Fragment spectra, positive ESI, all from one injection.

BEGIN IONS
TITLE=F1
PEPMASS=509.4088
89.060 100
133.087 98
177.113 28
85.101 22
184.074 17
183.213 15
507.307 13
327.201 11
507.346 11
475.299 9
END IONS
Ion C27H57O8+, likely [M+H]+ of C27H56O8; structure open. Likely class: Organooxygen compounds. This scan alone may not settle the call. (p = 0.90). tR 431 s.
Structure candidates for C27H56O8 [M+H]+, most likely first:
CCCCCCCCCCCCCOCCOCCOCCOCCOCCOCCOCCO 0.14
CCCCCCCCCCCC(C)OCCOCCOCCOCCOCCOCCOCCO (in silico) 0.06
CC(C)CCCCCCCCCCOCCOCCOCCOCCOCCOCCOCCO 0.03
something else 0.77
Peak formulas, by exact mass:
m/z 85.101 C6H13+
m/z 183.213 C13H27+
m/z 327.201 C14H31O8+ (C13H26 lost)

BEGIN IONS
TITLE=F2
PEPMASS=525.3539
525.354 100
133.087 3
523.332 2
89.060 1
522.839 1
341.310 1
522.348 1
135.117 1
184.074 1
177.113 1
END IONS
Low-mass fragments fit 89.060 C4H9O2+. Commonly read as 89.060 (polyethylene glycol unit), though other structures fit. tR 439 s.

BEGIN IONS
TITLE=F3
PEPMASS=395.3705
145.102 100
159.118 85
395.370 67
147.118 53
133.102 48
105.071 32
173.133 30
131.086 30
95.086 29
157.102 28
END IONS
Tentative composition C29H47+. Likely class: Steroids and steroid derivatives. (p = 0.88). tR 444 s.
Structure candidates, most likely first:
Ikshusterol, CCC(CCC(C)C1CCC2C3C(O)C=C4CC(O)CCC4(C)C3CCC12C)C(C)C as [M+H-2H2O]+ 0.19
Stigmast-4-ene-3,6-diol, CCC(CCC(C)C1CCC2C3CC(O)C4=CC(O)CCC4(C)C3CCC12C)C(C)C as [M+H-2H2O]+ 0.04
CCC(CCC(C)C1CCC2C3C=CC4=CC=CCC4(C)C3CCC12C)C(C)C as [M+H]+ 0.04
something else 0.73
Peak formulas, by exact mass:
m/z 95.086 C7H11+
m/z 105.071 C8H9+
m/z 131.086 C10H11+
m/z 133.102 C10H13+
m/z 145.102 C11H13+
m/z 147.118 C11H15+
m/z 157.102 C12H13+
m/z 159.118 C12H15+
m/z 173.133 C13H17+
m/z 395.370 C29H47+ (precursor)

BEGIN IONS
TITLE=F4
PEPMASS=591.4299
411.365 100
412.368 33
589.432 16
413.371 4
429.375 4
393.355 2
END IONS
Tentative composition C35H59O7+. This scan alone may not settle the call. (p = 0.65). tR 456 s.
Structure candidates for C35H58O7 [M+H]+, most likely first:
CCC(CCC(C)C1CCC2C3C(=O)C=C4CC(OC5OC(CO)C(O)C(O)C5O)CCC4(C)C3CCC12C)C(C)C 0.24
something else 0.76
Peak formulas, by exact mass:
m/z 411.365 C29H47O+ (C6H12O6 lost)

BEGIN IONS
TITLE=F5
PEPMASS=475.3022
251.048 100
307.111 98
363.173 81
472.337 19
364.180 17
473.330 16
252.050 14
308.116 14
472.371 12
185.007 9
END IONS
Ion formula C28H44O4P+; adduct and structure open. Likely class: Organic phosphoric acids and derivatives. This scan alone may not settle the call. (p = 0.96). tR 461 s.
Peak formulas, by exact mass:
m/z 307.111 C16H20O4P+ (C12H24 lost)
m/z 363.173 C20H28O4P+ (C8H16 lost)

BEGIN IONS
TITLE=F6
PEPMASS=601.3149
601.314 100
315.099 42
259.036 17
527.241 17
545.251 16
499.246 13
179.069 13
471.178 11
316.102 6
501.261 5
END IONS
Ion C28H51NaO10P+, likely [M+Na]+ of C28H51O10P; structure open. This scan alone may not settle the call. (p = 0.75). tR 471 s.
Peak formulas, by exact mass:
m/z 471.178 C20H33NaO9P+ (C8H18O lost)
m/z 527.241 C24H41NaO9P+ (C4H10O lost)
m/z 545.251 C24H43NaO10P+ (C4H8 lost)
m/z 601.314 C28H51NaO10P+ (precursor)

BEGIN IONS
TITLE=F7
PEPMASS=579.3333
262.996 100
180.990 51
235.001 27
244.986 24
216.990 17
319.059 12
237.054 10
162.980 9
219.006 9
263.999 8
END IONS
Tentative composition C28H52O10P+. This scan alone may not settle the call. (p = 0.60). tR 472 s.
Structure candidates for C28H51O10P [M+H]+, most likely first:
CCCCOC(=O)CC(C(=O)OCCCC)P(=O)(OCCCC)C(CC(=O)OCCCC)C(=O)OCCCC (in silico) 0.10
something else 0.90
Peak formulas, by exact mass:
m/z 162.980 C4H4O5P+
m/z 180.990 C4H6O6P+
m/z 216.990 C7H6O6P+
m/z 244.986 C8H6O7P+

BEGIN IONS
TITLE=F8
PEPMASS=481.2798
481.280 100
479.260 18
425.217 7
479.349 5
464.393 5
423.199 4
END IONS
Tentative composition C24H42NaO8+. Another ion of the same compound would help confirm this. tR 474 s.

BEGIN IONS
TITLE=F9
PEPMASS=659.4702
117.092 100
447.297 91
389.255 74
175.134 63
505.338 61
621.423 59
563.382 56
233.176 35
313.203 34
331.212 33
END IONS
Ranked ion formulas (unconfirmed): C36H67O10+ (score 0.14, explains 86%). tR 510 s.

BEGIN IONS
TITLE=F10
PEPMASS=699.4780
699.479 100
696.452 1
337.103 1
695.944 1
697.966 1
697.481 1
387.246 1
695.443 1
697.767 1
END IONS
Tentative composition C40H68NaO8+. This scan alone may not settle the call. tR 517 s.

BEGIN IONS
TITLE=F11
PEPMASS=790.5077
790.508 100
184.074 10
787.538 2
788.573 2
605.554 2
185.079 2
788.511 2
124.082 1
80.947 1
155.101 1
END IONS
A weak lead: PS 38:6, C44H74NO10P, [M+H-H2O]+. tR 523 s.

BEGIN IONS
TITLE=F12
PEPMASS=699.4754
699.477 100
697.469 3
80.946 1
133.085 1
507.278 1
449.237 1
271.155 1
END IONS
Tentative composition C40H68NaO8+. This scan alone may not settle the call. tR 529 s.

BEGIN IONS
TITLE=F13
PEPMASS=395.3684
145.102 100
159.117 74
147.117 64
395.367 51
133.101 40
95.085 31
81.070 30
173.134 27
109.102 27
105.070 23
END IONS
Ion C29H47+, likely [M+H-2H2O]+ of C29H50O2; structure open. Likely class: Steroids and steroid derivatives. (p = 0.89). tR 538 s.
Peak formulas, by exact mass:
m/z 81.070 C6H9+
m/z 95.085 C7H11+
m/z 105.070 C8H9+
m/z 109.102 C8H13+
m/z 133.101 C10H13+
m/z 145.102 C11H13+
m/z 147.117 C11H15+
m/z 159.117 C12H15+
m/z 173.134 C13H17+
m/z 395.367 C29H47+ (precursor)

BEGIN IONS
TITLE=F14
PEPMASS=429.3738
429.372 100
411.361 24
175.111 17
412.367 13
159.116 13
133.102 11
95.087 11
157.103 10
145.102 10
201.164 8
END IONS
Ion C29H49O2+, likely [M+H]+ of C29H48O2; structure open. Likely class: Steroids and steroid derivatives. (p = 0.84). tR 545 s.
Structure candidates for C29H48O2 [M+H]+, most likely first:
CCC(CCC(C)C1CCC2C3C(=O)C=C4CC(O)CCC4(C)C3CCC12C)C(C)C 0.34
CCC(CCC(C)C1CCC2C3C(C=O)=C4CC(O)CCC4(C)C3CCC12C)C(C)C 0.07
Stigmastane-3,6-dione, CCC(CCC(C)C1CCC2C3CC(=O)C4CC(=O)CCC4(C)C3CCC12C)C(C)C 0.05
something else 0.54
Peak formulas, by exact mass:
m/z 95.087 C7H11+
m/z 133.102 C10H13+
m/z 145.102 C11H13+
m/z 159.116 C12H15+
m/z 175.111 C12H15O+
m/z 201.164 C15H21+
m/z 411.361 C29H47O+ (H2O lost)
m/z 429.372 C29H49O2+ (precursor)

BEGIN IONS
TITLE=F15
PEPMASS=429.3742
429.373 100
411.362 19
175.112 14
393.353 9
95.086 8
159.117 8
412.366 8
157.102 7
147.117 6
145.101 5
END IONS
Tentatively CCC(CCC(C)C1CCC2C3C(=O)C=C4CC(O)CCC4(C)C3CCC12C)C(C)C or a related isomer (C29H48O2, [M+H]+). Likely class: Steroids and steroid derivatives. (p = 0.51). tR 546 s.
Structure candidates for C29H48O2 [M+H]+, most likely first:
CCC(CCC(C)C1CCC2C3C(=O)C=C4CC(O)CCC4(C)C3CCC12C)C(C)C 0.35
CCC(CCC(C)C1CCC2C3C(C=O)=C4CC(O)CCC4(C)C3CCC12C)C(C)C 0.07
Stigmastane-3,6-dione, CCC(CCC(C)C1CCC2C3CC(=O)C4CC(=O)CCC4(C)C3CCC12C)C(C)C 0.05
something else 0.53
Peak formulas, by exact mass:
m/z 95.086 C7H11+
m/z 145.101 C11H13+
m/z 147.117 C11H15+
m/z 157.102 C12H13+
m/z 159.117 C12H15+
m/z 175.112 C12H15O+
m/z 393.353 C29H45+ (2 H2O lost)
m/z 411.362 C29H47O+ (H2O lost)
m/z 429.373 C29H49O2+ (precursor)

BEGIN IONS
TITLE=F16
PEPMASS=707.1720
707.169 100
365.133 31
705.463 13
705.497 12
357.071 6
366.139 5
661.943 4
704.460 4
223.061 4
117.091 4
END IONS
Likely siloxane background ion. This scan alone may not settle the call. (p = 0.93). tR 558 s.

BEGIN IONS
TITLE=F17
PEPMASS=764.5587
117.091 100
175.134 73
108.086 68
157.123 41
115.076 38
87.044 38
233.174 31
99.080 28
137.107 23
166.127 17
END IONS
Tentative composition C44H79NO7P+. This scan alone may not settle the call. (p = 0.65). tR 559 s.
Peak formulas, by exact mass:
m/z 87.044 C4H7O2+
m/z 99.080 C6H11O+
m/z 115.076 C6H11O2+
m/z 117.091 C6H13O2+
m/z 157.123 C9H17O2+
m/z 175.134 C9H19O3+
m/z 233.174 C12H25O4+

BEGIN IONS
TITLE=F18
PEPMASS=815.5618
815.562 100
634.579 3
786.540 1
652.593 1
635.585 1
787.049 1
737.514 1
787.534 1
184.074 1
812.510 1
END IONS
Neutral losses: C2H4 to 787.534, C6H6 to 737.514. tR 567 s.

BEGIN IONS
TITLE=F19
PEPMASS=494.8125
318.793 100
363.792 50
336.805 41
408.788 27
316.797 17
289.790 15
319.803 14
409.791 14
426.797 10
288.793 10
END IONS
Likely inorganic or metal-containing ion. (p = 0.80). tR 592 s.

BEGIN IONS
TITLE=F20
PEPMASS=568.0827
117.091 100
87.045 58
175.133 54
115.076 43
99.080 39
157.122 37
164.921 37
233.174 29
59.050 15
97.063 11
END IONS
Low-mass fragments fit 87.045 C4H7O2+, 59.050 C3H7O+. tR 604 s.

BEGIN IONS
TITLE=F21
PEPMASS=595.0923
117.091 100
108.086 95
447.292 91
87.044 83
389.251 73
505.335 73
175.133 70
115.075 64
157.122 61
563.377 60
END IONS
Low-mass fragments fit 87.044 C4H7O2+. tR 618 s.

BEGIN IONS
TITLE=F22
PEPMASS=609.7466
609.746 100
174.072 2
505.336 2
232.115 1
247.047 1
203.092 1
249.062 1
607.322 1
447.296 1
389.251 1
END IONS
Likely siloxane background ion. This scan alone may not settle the call. (p = 0.93). tR 619 s.

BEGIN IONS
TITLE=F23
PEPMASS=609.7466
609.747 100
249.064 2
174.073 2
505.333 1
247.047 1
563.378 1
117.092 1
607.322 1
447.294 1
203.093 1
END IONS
Likely siloxane background ion. This scan alone may not settle the call. (p = 0.93). tR 621 s.

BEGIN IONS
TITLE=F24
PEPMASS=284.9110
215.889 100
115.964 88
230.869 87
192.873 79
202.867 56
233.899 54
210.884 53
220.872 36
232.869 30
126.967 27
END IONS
Likely inorganic or metal-containing ion. (p = 0.80). tR 622 s.

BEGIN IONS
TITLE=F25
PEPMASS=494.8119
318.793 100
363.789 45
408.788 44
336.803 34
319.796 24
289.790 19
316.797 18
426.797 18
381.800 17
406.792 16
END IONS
Likely inorganic or metal-containing ion. (p = 0.80). tR 623 s.

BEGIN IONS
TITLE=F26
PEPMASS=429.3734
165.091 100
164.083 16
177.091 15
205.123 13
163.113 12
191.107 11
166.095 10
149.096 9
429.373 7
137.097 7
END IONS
Ion C29H49O2+, likely [M+H]+ of C29H48O2; structure open. Likely class: Prenol lipids. (p = 0.74). tR 626 s.
Structure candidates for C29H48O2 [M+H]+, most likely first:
C=C(C)CCCC(C)CCCC(C)CCCC1(C)CCc2c(C)c(O)c(C)c(C)c2O1 0.30
C=C(C)C(CCC(C)CCCC(C)C)CCC1(C)CCc2c(C)c(O)c(C)c(C)c2O1 0.03
something else 0.67
Peak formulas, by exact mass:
m/z 137.097 C9H13O+
m/z 149.096 C10H13O+
m/z 163.113 C11H15O+
m/z 165.091 C10H13O2+
m/z 177.091 C11H13O2+
m/z 191.107 C12H15O2+
m/z 205.123 C13H17O2+
m/z 429.373 C29H49O2+ (precursor)

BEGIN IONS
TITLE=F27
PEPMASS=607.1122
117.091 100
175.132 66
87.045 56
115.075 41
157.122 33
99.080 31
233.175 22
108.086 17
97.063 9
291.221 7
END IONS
Low-mass fragments fit 87.045 C4H7O2+. tR 633 s.

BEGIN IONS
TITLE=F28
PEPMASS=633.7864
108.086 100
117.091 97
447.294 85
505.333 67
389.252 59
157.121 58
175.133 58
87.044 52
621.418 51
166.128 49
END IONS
Low-mass fragments fit 87.044 C4H7O2+. tR 651 s.

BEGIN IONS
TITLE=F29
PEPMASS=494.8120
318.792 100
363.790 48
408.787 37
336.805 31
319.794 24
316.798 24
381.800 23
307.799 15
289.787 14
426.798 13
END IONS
Likely inorganic or metal-containing ion. (p = 0.80). tR 654 s.

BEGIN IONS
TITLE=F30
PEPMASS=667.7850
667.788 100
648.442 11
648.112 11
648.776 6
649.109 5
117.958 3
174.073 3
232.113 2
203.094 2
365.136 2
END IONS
Likely inorganic or metal-containing ion. This scan alone may not settle the call. (p = 0.66). tR 657 s.

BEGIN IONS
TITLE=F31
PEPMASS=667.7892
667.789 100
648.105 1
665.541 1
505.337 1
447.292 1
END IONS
Likely inorganic or metal-containing ion. This scan alone may not settle the call. (p = 0.65). tR 662 s.

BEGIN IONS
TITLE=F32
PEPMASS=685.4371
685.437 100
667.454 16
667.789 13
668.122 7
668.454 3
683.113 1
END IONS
Ion formula C42H63NaO4P+; adduct and structure open. Another ion of the same compound would help confirm this. tR 672 s.

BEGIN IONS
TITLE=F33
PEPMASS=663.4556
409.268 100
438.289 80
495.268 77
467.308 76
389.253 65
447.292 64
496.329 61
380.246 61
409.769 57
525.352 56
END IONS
Ion formula C42H64O4P+; adduct and structure open. This scan alone may not settle the call. tR 673 s.

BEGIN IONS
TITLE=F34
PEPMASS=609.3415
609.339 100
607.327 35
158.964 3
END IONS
Tentative composition C34H50NaO8+. This scan alone may not settle the call. tR 680 s.

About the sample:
Sample origin: Homo sapiens
Instrument: maXis
Clinical group: pregnant
Method: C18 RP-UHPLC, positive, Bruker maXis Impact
Material: rectal swab
Treatment: after probiotic supplement
Dataset: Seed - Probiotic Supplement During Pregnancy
